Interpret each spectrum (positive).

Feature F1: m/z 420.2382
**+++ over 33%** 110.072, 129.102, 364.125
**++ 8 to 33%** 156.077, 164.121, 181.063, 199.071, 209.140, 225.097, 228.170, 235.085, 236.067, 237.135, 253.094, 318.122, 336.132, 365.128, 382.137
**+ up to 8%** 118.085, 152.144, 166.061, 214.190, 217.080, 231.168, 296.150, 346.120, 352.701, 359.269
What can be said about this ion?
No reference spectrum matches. Formula: undetermined. Low-mass fragments fit 152.144 C10H18N+, 118.085 C5H12NO2+. RT 170 s.

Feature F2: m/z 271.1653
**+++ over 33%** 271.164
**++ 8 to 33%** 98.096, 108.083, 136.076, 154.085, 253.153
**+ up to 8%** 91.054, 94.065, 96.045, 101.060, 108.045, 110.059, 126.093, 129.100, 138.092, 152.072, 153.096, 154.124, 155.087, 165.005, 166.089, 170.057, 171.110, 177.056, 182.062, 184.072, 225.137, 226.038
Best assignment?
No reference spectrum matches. Tentative formulas, best first: C13H23N2O4+ (score 0.81, explains 75%). The first would be C13H22N2O4 as [M+H]+. Assuming C13H23N2O4+: fragment formulas: 253.153 C13H21N2O3+, 155.087 C12H11+, 154.085 C8H12NO2+, 152.072 C8H10NO2+, 138.092 C8H12NO+, 136.076 C8H10NO+, 126.093 C7H12NO+, 110.059 C6H8NO+, 108.045 C6H6NO+, 101.060 C5H9O2+, 98.096 C6H12N+, 96.045 C5H6NO+, 94.065 C6H8N+, 91.054 C7H7+. Precursor loses H2O to 253.153. RT 141 s.

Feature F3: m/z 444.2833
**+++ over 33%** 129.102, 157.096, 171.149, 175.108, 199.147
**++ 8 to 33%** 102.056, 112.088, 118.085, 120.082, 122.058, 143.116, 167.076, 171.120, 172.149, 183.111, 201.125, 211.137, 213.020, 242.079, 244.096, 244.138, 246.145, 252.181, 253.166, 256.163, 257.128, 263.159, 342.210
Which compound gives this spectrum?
Likely formula C20H37N5O6 ([M+H]+, ion C20H38N5O6+). This scan alone may not settle the call. Estimated probability 0.85. RT 159 s.
Peak formulas, by exact mass: 342.210 C15H28N5O4+; 263.159 C11H23N2O5+; 246.145 C10H20N3O4+; 244.138 C9H18N5O3+; 244.096 C14H14NO3+; 199.147 C15H19+; 175.108 C7H15N2O3+; 171.149 C9H19N2O+; 157.096 C7H13N2O2+; 129.102 C6H13N2O+; 120.082 C8H10N+; 118.085 C5H12NO2+; 102.056 C4H8NO2+
Possible structures for C20H37N5O6 [M+H]+ (probability): CC(NC(=O)C(NC(=O)C(N)C(C)C)C(C)C)C(=O)NCC(=O)NC(C(=O)O)C(C)C (in silico) 0.15; none of these 0.85

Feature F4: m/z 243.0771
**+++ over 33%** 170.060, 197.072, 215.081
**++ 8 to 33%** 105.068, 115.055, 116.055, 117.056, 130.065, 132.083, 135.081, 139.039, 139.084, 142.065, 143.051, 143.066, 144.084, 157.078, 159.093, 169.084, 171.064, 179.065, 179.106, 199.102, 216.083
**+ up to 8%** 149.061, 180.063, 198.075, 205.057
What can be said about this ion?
Likely formula C13H10N2O3 ([M+H]+, ion C13H11N2O3+). This scan alone may not settle the call. Estimated probability 0.76. RT 156 s.
Peak formulas, by exact mass: 215.081 C12H11N2O2+; 197.072 C12H9N2O+; 170.060 C11H8NO+; 159.093 C10H11N2+; 143.051 C10H7O+; 142.065 C10H8N+; 139.039 C7H7O3+; 130.065 C9H8N+; 115.055 C9H7+

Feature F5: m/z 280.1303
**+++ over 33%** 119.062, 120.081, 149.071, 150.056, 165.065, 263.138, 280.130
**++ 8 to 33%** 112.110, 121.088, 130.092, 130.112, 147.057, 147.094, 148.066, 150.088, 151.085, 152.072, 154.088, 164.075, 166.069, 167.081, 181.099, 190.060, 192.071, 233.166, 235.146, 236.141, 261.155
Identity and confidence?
Best ion formula, uncertain: C13H18N3O4+. This scan alone may not settle the call. Estimated probability 0.87. RT 164 s.
Peak formulas, by exact mass: 280.130 precursor; 236.141 C12H18N3O2+; 190.060 C9H8N3O2+; 167.081 C8H11N2O2+; 165.065 C8H9N2O2+; 152.072 C8H10NO2+; 151.085 C8H11N2O+; 150.088 C4H12N3O3+; 150.056 C8H8NO2+; 149.071 C8H9N2O+; 120.081 C8H10N+; 119.062 C7H7N2+; 112.110 C7H14N+
Possible structures for C13H17N3O4 [M+H]+ (probability): Cc1ncc(CO)c(C=NN2CCCC2C(=O)O)c1O (in silico) 0.10; none of these 0.90

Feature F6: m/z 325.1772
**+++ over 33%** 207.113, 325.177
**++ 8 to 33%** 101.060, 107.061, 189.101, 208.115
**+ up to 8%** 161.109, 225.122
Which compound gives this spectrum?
Best ion formula, uncertain: C16H25N2O5+. This scan alone may not settle the call. Estimated probability 0.80. RT 153 s.
Peak formulas, by exact mass: 325.177 precursor; 225.122 C11H17N2O3+; 207.113 C11H15N2O2+; 189.101 C11H13N2O+; 107.061 C6H7N2+; 101.060 C5H9O2+

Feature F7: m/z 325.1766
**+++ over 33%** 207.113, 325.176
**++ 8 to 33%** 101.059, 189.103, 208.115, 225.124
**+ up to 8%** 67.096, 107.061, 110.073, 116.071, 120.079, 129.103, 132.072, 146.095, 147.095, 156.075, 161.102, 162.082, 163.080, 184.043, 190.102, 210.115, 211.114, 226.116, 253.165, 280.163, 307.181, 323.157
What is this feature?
Best ion formula, uncertain: C16H25N2O5+. Estimated probability 0.84. RT 148 s.
Peak formulas, by exact mass: 325.176 precursor; 225.124 C11H17N2O3+; 207.113 C11H15N2O2+; 189.103 C11H13N2O+; 129.103 C6H13N2O+; 107.061 C6H7N2+; 101.059 C5H9O2+

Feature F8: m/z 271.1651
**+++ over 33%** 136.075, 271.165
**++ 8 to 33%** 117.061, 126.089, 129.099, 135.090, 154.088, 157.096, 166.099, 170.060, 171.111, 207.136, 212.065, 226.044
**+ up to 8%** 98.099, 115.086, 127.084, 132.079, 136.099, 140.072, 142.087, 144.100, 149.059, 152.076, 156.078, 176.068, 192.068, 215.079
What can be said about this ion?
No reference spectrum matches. Tentative formulas, best first: C13H23N2O4+ (score 0.68, explains 61%). The first would be C13H22N2O4 as [M+H]+. Assuming C13H23N2O4+: fragment formulas: 171.111 C8H15N2O2+, 157.096 C7H13N2O2+, 154.088 C8H12NO2+, 149.059 C9H9O2+, 144.100 C7H14NO2+, 142.087 C7H12NO2+, 140.072 C7H10NO2+, 136.075 C8H10NO+, 132.079 C9H10N+, 115.086 C5H11N2O+. RT 140 s.

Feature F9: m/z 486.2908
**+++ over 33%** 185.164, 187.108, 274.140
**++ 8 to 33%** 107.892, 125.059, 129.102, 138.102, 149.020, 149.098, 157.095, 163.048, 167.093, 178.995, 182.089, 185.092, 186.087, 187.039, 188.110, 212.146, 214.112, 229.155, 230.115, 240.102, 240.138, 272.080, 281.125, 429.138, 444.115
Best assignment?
Likely formula C22H39N5O7 ([M+H]+, ion C22H40N5O7+). This scan alone may not settle the call. Estimated probability 0.72. RT 127 s.
Peak formulas, by exact mass: 281.125 C12H17N4O4+; 274.140 C11H20N3O5+; 240.138 C16H18NO+; 240.102 C15H14NO2+; 229.155 C11H21N2O3+; 187.108 C8H15N2O3+; 187.039 C11H7O3+; 186.087 C7H12N3O3+; 185.164 C10H21N2O+; 185.092 C8H13N2O3+; 178.995 C3H3N2O7+; 149.098 C10H13O+; 149.020 C3H5N2O5+; 138.102 C7H12N3+; 129.102 C6H13N2O+; 125.059 C7H9O2+
Possible structures for C22H39N5O7 [M+H]+ (probability): CC(C)CC(NC(=O)C(N)C(C)C)C(=O)NC(CO)C(=O)N1CCCC1C(=O)NC(C)C(=O)O 0.25; CCC(C)C(NC(=O)C(N)C(C)C)C(=O)NC(CO)C(=O)N1CCCC1C(=O)NC(C)C(=O)O (in silico) 0.04; none of these 0.71

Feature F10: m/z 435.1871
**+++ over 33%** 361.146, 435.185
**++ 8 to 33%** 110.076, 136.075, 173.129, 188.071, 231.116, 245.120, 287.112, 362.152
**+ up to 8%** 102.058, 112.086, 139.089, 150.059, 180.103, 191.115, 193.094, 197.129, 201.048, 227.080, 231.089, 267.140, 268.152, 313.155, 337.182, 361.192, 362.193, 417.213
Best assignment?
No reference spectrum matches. Formula: undetermined. RT 171 s.

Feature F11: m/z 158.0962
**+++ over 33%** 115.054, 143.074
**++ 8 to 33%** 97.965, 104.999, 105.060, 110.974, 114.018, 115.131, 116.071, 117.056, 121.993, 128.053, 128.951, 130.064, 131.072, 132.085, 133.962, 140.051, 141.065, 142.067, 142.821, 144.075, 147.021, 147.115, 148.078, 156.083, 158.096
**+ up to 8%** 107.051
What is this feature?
Composition C11H12N+; not identified further. Possibly formed in the source. RT 143 s.

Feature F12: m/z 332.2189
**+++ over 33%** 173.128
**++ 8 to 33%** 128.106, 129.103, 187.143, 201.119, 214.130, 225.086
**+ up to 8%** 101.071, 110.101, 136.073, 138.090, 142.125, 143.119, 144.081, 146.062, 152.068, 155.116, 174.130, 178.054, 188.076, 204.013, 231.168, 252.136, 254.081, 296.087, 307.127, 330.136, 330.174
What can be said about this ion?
Likely formula C15H29N3O5 ([M+H]+, ion C15H30N3O5+). Class: Carboxylic acids and derivatives. This scan alone may not settle the call. Estimated probability 0.92. RT 150 s.
Peak formulas, by exact mass: 252.136 C12H18N3O3+; 231.168 C11H23N2O3+; 187.143 C9H19N2O2+; 173.128 C8H17N2O2+; 146.062 C9H8NO+; 144.081 C10H10N+; 143.119 C7H15N2O+; 138.090 C8H12NO+; 136.073 C3H10N3O3+; 129.103 C6H13N2O+; 128.106 C7H14NO+; 101.071 C4H9N2O+

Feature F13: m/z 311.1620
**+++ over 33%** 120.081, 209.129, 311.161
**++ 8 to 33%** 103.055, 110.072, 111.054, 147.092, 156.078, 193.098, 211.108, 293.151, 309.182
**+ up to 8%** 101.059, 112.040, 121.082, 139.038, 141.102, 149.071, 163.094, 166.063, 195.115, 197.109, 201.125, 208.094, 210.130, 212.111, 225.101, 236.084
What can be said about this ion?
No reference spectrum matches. Tentative formulas, best first: C14H24N4O2P+ (score 0.08, explains 86%). Precursor loses H2O to 293.151. Low-mass fragments fit 112.040 C5H6NO2+. RT 179 s.

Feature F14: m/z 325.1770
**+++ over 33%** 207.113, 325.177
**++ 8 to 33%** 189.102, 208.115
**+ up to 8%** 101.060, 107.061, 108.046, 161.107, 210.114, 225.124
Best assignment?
Best ion formula, uncertain: C16H25N2O5+. This scan alone may not settle the call. Estimated probability 0.78. RT 154 s.
Peak formulas, by exact mass: 325.177 precursor; 225.124 C11H17N2O3+; 210.114 C11H16NO3+; 207.113 C11H15N2O2+; 189.102 C11H13N2O+; 107.061 C6H7N2+; 101.060 C5H9O2+

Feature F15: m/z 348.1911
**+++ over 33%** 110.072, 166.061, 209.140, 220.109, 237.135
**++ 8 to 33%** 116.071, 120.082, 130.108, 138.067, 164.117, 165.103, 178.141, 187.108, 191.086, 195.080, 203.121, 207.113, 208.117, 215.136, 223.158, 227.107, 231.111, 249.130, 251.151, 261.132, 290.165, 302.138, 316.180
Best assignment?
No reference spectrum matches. Tentative formulas, best first: C18H26N3O4+ (score 0.16, explains 89%). Low-mass fragments fit 116.071 C5H10NO2+. RT 164 s.

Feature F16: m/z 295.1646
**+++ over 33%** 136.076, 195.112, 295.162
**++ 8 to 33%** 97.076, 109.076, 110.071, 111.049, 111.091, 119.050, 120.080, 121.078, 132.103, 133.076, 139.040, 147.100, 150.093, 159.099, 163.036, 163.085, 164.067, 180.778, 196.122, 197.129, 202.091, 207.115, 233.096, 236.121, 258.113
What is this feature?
Best ion formula, uncertain: C15H23N2O4+. Estimated probability 0.56. RT 147 s.
Peak formulas, by exact mass: 295.162 precursor; 197.129 C10H17N2O2+; 195.112 C10H15N2O2+; 163.085 C9H11N2O+; 147.100 C7H15O3+; 139.040 C7H7O3+; 136.076 C8H10NO+; 133.076 C8H9N2+; 132.103 C6H14NO2+; 120.080 C8H10N+; 119.050 C8H7O+; 111.091 C6H11N2+; 109.076 C6H9N2+; 97.076 C5H9N2+

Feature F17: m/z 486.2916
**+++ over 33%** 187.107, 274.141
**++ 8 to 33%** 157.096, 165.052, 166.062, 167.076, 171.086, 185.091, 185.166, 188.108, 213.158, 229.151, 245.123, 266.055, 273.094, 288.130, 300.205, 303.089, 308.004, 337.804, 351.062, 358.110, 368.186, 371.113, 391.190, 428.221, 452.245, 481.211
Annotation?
Best ion formula, uncertain: C22H40N5O7+. This scan alone may not settle the call. Estimated probability 0.72. RT 129 s.
Peak formulas, by exact mass: 452.245 C21H34N5O6+; 300.205 C13H26N5O3+; 288.130 C10H18N5O5+; 274.141 C11H20N3O5+; 273.094 C12H17O7+; 266.055 C14H8N3O3+; 245.123 C9H17N4O4+; 187.107 C8H15N2O3+; 185.166 C10H21N2O+; 185.091 C8H13N2O3+; 171.086 C6H11N4O2+; 166.062 C7H8N3O2+; 157.096 C7H13N2O2+
Possible structures for C22H39N5O7 [M+H]+ (probability): CC(C)CC(NC(=O)C(N)C(C)C)C(=O)NC(CO)C(=O)N1CCCC1C(=O)NC(C)C(=O)O 0.22; CCC(C)C(NC(=O)C(N)C(C)C)C(=O)NC(CO)C(=O)N1CCCC1C(=O)NC(C)C(=O)O (in silico) 0.03; none of these 0.75

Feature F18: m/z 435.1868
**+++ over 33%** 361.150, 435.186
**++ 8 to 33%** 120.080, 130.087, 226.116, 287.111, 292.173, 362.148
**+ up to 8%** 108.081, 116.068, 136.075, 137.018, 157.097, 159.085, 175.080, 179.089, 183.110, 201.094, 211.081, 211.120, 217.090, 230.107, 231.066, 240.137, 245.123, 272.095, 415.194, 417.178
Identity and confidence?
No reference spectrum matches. Formula: undetermined. Precursor loses H2O to 417.178. RT 172 s.

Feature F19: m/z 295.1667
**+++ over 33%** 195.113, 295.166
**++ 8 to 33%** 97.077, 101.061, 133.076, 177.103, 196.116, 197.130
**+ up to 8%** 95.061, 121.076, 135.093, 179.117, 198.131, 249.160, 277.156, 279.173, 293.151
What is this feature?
Best ion formula, uncertain: C15H23N2O4+. Estimated probability 0.61. RT 158 s.
Peak formulas, by exact mass: 295.166 precursor; 277.156 C15H21N2O3+; 197.130 C10H17N2O2+; 195.113 C10H15N2O2+; 177.103 C10H13N2O+; 133.076 C8H9N2+; 121.076 C7H9N2+; 101.061 C5H9O2+; 97.077 C5H9N2+

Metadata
Species: Homo sapiens
MS platform: maXis
Study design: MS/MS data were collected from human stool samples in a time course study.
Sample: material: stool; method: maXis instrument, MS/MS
Dataset: Human Stool Study from Human Stool
Tags: Human, Time Course, Stool
